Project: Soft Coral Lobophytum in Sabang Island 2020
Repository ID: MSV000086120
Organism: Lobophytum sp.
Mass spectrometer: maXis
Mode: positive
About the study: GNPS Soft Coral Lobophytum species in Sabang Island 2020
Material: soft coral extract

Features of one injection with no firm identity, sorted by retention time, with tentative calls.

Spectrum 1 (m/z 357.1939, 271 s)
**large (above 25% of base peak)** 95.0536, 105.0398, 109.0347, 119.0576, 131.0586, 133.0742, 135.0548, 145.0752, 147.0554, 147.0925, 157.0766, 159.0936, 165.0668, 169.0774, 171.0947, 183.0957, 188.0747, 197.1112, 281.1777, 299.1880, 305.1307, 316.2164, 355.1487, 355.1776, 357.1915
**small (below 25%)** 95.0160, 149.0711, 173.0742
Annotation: By mass alone: 135.0548 C7H7N2O+. Formula: undetermined. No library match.

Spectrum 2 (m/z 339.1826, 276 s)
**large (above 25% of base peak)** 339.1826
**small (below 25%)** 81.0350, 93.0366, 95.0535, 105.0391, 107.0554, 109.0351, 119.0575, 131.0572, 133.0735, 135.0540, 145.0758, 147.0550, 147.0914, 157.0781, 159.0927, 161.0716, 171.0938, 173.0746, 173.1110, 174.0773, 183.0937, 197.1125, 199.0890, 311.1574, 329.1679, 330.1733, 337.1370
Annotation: By mass alone: 145.0758 C9H9N2+. Formula: undetermined. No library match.

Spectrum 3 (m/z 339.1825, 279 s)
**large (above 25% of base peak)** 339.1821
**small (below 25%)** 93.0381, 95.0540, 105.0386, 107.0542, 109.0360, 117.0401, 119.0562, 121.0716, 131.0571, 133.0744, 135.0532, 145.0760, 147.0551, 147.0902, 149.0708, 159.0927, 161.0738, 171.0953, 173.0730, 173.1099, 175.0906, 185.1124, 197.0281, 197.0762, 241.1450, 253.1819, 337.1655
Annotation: Mass differences fit C3H2O3 to 253.1819. By mass alone: 145.0760 C9H9N2+. Formula: undetermined. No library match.

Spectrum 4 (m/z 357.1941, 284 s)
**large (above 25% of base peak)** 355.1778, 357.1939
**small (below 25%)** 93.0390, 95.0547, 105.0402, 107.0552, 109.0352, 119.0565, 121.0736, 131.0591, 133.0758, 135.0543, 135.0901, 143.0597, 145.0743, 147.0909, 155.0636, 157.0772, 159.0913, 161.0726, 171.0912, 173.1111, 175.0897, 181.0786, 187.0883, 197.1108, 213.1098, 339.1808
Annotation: By mass alone: 171.0912 C11H11N2+. Formula: undetermined. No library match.

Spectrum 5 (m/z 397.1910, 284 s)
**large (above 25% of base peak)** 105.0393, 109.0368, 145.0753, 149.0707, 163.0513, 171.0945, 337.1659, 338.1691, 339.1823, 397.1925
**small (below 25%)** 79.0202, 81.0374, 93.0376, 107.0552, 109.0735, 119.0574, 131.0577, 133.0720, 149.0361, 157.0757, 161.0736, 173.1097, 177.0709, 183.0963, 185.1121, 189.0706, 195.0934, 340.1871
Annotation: Formula: undetermined. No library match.

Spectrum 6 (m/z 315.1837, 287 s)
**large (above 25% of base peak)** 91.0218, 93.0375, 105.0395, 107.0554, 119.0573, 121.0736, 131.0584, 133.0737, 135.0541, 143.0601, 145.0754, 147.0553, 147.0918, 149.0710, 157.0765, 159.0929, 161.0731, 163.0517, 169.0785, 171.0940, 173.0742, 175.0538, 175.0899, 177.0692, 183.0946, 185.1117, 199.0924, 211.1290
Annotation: By mass alone: 143.0601 C9H7N2+. Formula: undetermined. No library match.

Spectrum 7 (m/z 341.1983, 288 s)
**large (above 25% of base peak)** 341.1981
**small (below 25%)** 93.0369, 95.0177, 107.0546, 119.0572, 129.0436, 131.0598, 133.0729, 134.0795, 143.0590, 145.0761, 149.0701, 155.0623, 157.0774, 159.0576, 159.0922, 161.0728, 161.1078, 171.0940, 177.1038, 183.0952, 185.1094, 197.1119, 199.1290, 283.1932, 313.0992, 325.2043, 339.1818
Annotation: By mass alone: 161.1078 C10H13N2+, 145.0761 C9H9N2+. Formula: undetermined. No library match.

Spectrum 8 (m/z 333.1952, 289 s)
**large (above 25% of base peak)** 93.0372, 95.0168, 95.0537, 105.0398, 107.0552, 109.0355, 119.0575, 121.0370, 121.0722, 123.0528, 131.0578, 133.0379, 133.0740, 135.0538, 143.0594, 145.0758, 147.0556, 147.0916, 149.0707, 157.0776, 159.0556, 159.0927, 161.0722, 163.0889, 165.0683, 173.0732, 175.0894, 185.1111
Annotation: By mass alone: 145.0758 C9H9N2+. Formula: undetermined. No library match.

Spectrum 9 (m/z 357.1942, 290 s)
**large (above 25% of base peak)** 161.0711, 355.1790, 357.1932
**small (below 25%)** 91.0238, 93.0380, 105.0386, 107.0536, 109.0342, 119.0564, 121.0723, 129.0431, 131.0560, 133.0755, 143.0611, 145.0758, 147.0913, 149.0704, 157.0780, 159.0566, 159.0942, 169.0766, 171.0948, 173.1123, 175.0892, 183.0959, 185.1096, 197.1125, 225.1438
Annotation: By mass alone: 145.0758 C9H9N2+. Formula: undetermined. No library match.

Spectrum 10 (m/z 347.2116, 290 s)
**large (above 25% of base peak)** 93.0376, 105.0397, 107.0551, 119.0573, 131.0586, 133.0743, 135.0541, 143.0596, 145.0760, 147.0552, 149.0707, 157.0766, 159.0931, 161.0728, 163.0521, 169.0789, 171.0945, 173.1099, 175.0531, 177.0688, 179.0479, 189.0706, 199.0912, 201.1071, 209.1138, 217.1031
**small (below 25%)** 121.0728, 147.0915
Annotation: By mass alone: 145.0760 C9H9N2+. Formula: undetermined. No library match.

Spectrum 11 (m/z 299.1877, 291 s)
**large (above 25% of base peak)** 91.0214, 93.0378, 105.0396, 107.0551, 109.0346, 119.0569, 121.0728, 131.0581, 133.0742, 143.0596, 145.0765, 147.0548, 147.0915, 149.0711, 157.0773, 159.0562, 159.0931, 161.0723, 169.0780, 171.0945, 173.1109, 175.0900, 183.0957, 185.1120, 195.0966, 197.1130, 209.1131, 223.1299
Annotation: By mass alone: 145.0765 C9H9N2+. Formula: undetermined. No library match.

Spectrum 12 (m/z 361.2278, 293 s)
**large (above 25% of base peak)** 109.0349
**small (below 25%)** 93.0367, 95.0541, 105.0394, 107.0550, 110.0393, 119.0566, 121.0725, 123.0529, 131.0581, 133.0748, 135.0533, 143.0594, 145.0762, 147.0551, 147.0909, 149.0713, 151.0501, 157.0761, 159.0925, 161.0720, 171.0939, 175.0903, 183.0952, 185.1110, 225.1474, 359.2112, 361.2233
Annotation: By mass alone: 145.0762 C9H9N2+. Formula: undetermined. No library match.

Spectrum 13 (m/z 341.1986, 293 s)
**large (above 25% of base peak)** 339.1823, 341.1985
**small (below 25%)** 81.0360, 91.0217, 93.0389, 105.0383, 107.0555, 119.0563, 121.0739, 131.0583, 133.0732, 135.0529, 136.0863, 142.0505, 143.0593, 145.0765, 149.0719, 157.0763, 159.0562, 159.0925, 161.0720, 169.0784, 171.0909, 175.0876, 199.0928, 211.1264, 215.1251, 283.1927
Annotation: By mass alone: 145.0765 C9H9N2+. Formula: undetermined. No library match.

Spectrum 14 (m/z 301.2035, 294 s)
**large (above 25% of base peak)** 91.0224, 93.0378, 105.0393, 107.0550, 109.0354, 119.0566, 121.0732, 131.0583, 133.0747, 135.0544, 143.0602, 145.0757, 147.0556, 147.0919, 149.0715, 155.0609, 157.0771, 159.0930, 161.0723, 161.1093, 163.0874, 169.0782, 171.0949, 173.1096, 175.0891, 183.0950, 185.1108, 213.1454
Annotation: By mass alone: 155.0609 C10H7N2+, 145.0757 C9H9N2+, 143.0602 C9H7N2+. Formula: undetermined. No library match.

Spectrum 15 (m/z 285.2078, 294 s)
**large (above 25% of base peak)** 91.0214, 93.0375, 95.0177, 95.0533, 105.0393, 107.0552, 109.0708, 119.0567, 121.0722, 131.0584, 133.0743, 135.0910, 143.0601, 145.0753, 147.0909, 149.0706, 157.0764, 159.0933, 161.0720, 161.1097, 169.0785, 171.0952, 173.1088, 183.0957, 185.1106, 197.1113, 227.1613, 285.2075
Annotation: By mass alone: 143.0601 C9H7N2+. Formula: undetermined. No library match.

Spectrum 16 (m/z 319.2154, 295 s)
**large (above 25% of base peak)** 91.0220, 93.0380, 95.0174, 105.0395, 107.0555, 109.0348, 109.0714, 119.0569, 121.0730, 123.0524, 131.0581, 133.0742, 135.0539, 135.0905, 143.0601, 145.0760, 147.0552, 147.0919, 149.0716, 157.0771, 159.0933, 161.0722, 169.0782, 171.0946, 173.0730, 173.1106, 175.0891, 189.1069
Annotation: By mass alone: 145.0760 C9H9N2+, 143.0601 C9H7N2+. Formula: undetermined. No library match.

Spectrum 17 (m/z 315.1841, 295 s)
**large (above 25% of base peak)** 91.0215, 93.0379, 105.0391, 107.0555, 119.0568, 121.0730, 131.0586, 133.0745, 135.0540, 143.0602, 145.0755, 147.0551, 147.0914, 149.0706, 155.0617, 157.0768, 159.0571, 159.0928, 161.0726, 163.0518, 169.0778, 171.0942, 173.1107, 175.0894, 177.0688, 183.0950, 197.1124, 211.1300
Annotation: By mass alone: 145.0755 C9H9N2+, 143.0602 C9H7N2+. Formula: undetermined. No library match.

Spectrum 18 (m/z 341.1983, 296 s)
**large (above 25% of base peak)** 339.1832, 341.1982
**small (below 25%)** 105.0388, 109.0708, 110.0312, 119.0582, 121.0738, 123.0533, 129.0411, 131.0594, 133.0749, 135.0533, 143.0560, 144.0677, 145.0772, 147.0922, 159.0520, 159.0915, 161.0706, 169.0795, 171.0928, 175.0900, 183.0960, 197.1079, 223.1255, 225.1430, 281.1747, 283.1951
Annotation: By mass alone: 161.0706 C9H9N2O+. Formula: undetermined. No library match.

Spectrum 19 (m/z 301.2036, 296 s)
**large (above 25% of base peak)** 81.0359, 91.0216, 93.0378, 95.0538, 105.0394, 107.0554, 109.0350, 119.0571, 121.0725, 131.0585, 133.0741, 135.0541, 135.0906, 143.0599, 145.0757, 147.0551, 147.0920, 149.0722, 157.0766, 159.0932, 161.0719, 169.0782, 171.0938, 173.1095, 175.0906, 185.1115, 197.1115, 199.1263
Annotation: By mass alone: 145.0757 C9H9N2+. Formula: undetermined. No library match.
